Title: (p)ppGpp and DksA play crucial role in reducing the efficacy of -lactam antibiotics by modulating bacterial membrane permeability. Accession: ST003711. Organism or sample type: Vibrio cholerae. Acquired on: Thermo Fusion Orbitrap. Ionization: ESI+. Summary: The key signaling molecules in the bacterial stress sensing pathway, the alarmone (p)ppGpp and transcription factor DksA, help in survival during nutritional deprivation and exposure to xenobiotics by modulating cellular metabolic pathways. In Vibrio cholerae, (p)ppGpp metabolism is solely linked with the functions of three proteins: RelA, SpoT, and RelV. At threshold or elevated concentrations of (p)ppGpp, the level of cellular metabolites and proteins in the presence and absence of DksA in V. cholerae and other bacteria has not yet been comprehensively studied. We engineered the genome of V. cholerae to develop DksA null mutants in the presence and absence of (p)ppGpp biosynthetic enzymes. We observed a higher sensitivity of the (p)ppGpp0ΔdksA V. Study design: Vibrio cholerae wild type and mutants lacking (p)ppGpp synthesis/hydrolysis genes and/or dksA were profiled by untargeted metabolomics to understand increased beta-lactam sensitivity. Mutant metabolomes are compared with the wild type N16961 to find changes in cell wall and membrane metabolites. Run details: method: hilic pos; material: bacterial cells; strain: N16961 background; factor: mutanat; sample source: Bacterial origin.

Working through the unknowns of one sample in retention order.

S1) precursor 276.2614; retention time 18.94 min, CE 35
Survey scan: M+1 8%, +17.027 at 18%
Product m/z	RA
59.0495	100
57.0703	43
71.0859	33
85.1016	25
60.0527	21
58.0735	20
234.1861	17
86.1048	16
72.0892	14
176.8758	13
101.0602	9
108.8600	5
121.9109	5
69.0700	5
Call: Likely formula C16H34O3 ([M+H]+, ion C16H35O3+). What was isolated is the M+1 isotope of that ion.

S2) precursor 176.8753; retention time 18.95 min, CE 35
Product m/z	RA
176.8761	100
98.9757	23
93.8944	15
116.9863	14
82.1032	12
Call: Likely inorganic or metal-containing ion.

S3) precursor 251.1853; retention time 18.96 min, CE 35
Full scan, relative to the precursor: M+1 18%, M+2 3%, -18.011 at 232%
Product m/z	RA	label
59.0495	100	C3H7O+
57.0337	14	C3H5O+
176.8759	11
94.9300	7
117.0915	7	C6H13O2+
194.2361	5
77.9326	4
Call: Tentatively Tetrapropylene glycol, CC(O)COC(C)COC(C)COC(C)CO (C12H26O5, [M+H]+). Class: Organooxygen compounds.
Possible structures for C12H26O5 [M+H]+ (probability): Tetrapropylene glycol, CC(O)COC(C)COC(C)COC(C)CO, p=0.53; CC(O)COC(C)COCC(C)OCC(C)O, p=0.06; 1-[2-[2-(2-hydroxypropoxy)propoxy]propoxy]propan-2-ol, CC(O)COCC(C)OCC(C)OCC(C)O, p=0.05; CC(O)COCC(C)OC(C)COCC(C)O, p=0.05; 3-[3-[3-(3-hydroxypropoxy)propoxy]propoxy]propan-1-ol, OCCCOCCCOCCCOCCCO, p=0.05; something else, p=0.26
